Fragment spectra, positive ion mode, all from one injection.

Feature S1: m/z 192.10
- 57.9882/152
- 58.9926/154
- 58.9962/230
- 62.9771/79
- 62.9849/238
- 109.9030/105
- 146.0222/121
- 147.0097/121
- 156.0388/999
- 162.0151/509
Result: Likely inorganic or metal-containing ion. This scan alone may not settle the call. Elutes at 73 s.

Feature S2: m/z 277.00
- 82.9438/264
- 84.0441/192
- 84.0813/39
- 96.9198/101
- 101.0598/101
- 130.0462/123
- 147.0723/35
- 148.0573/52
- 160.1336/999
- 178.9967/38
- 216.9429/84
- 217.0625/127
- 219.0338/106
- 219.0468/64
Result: Likely inorganic or metal-containing ion. This scan alone may not settle the call. Elutes at 72 s.

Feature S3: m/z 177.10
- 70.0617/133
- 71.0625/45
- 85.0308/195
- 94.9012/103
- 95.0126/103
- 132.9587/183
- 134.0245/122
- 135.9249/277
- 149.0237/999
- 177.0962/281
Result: Likely inorganic or metal-containing ion. This scan alone may not settle the call. Elutes at 74 s.

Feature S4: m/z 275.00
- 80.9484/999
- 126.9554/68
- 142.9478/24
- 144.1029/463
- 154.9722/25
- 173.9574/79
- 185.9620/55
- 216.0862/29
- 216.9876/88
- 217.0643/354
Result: Likely inorganic or metal-containing ion. This scan alone may not settle the call. Elutes at 72 s.

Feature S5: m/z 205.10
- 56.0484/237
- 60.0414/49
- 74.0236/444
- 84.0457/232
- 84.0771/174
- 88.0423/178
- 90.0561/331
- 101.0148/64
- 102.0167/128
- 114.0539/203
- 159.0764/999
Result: Likely inorganic or metal-containing ion. This scan alone may not settle the call. Elutes at 72 s.

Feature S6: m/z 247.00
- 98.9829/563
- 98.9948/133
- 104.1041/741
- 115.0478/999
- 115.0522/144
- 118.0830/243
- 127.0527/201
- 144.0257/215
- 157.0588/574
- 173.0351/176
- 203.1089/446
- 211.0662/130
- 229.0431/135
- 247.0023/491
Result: Likely inorganic or metal-containing ion. This scan alone may not settle the call. Elutes at 72 s.

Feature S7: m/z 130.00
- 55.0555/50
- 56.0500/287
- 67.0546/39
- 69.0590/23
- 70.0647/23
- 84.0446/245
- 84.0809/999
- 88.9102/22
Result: Likely inorganic or metal-containing ion. This scan alone may not settle the call. Elutes at 74 s.

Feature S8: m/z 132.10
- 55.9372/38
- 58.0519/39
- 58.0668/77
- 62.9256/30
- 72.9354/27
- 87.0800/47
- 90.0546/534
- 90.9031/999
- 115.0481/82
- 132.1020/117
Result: By mass alone: 90.0546 C3H8NO2+. Formula: undetermined. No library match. The spectrum may be mixed. Elutes at 74 s.

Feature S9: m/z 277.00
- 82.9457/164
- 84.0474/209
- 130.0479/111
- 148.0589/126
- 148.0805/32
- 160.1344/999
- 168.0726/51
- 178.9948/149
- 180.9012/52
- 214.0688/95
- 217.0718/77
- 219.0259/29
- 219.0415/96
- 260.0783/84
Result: Likely inorganic or metal-containing ion. This scan alone may not settle the call. Elutes at 74 s.

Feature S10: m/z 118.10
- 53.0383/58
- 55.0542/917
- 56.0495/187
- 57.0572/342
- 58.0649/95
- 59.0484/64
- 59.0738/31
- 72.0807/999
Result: Formula: undetermined. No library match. Elutes at 74 s.

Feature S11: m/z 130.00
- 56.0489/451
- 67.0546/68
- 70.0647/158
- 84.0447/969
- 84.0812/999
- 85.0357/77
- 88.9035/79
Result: Likely inorganic or metal-containing ion. This scan alone may not settle the call. Elutes at 72 s.

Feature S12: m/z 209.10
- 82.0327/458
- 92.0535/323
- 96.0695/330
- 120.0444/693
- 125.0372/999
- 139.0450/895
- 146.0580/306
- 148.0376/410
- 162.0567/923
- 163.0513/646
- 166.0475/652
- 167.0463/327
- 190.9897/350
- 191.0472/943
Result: Likely inorganic or metal-containing ion. This scan alone may not settle the call. Elutes at 72 s.

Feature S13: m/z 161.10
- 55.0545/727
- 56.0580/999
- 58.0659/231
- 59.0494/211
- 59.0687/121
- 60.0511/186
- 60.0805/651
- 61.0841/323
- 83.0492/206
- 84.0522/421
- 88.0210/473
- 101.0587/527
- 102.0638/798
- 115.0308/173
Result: Likely inorganic or metal-containing ion. This scan alone may not settle the call. Elutes at 74 s.

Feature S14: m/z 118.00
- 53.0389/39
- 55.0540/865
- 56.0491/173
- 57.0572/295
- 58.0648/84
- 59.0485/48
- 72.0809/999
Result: Likely inorganic or metal-containing ion. This scan alone may not settle the call. Elutes at 74 s.

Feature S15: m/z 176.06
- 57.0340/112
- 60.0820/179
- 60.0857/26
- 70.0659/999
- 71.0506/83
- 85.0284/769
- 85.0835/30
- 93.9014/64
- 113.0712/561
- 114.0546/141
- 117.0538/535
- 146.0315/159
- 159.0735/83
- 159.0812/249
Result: Likely inorganic or metal-containing ion. This scan alone may not settle the call. Elutes at 73 s.

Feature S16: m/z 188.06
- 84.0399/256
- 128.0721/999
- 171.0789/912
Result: Likely inorganic or metal-containing ion. This scan alone may not settle the call. Elutes at 73 s.

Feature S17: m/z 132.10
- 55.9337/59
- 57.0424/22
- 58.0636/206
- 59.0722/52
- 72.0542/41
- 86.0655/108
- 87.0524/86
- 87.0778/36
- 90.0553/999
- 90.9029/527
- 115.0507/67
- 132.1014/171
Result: Formula: undetermined. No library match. Elutes at 71 s.

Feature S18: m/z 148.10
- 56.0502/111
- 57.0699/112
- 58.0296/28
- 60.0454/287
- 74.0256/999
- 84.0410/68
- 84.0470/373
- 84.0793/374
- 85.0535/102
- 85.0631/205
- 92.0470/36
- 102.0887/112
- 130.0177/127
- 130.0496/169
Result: Likely inorganic or metal-containing ion. This scan alone may not settle the call. Elutes at 73 s.

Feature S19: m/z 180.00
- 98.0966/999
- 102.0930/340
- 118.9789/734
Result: Likely inorganic or metal-containing ion. This scan alone may not settle the call. Elutes at 74 s.

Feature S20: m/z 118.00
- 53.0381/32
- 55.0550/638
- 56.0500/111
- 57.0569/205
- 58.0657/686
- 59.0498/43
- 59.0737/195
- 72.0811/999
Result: Likely inorganic or metal-containing ion. This scan alone may not settle the call. Elutes at 71 s.

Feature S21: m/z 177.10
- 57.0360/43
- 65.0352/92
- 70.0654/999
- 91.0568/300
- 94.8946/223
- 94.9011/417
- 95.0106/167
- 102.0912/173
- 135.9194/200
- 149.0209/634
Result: Likely inorganic or metal-containing ion. This scan alone may not settle the call. Elutes at 71 s.

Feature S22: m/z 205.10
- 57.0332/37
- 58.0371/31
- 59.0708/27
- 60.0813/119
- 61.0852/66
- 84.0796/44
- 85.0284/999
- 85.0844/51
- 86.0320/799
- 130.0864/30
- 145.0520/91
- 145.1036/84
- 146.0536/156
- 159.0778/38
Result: Likely inorganic or metal-containing ion. This scan alone may not settle the call. Elutes at 74 s.

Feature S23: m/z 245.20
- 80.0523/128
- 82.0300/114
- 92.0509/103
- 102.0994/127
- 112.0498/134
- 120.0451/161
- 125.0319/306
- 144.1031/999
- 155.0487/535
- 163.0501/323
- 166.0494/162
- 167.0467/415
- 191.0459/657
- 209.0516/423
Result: Likely inorganic or metal-containing ion. This scan alone may not settle the call. Elutes at 72 s.

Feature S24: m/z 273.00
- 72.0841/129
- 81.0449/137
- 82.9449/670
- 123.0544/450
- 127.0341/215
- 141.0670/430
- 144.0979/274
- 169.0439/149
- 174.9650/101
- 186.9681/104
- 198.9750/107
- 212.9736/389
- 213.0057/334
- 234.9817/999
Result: Likely inorganic or metal-containing ion. This scan alone may not settle the call. Elutes at 72 s.

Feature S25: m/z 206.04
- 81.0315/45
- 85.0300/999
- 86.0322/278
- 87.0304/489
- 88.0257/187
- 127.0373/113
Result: Likely inorganic or metal-containing ion. This scan alone may not settle the call. Elutes at 73 s.

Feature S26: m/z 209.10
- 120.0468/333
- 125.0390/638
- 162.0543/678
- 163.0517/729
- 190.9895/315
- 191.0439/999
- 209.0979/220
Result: Likely inorganic or metal-containing ion. This scan alone may not settle the call. Elutes at 75 s.

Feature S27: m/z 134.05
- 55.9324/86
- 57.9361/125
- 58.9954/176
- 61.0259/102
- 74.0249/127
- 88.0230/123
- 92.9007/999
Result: Likely inorganic or metal-containing ion. This scan alone may not settle the call. Elutes at 73 s.

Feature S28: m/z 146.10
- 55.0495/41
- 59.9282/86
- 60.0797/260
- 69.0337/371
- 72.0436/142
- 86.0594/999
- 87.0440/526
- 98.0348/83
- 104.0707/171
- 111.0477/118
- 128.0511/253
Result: Likely inorganic or metal-containing ion. This scan alone may not settle the call. Elutes at 74 s.

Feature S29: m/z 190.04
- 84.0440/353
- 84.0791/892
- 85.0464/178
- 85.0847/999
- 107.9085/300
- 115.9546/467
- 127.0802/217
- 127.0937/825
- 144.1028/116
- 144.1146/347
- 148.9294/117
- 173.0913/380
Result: Likely inorganic or metal-containing ion. This scan alone may not settle the call. Elutes at 73 s.

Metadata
Sample origin: Mus musculus
Mass spectrometer: ABI Sciex 5600 TripleTOF
Run details: treatment: none (chow diet); material: serum; genotype: Ahr heterozygous (Ahr+/-)
Project: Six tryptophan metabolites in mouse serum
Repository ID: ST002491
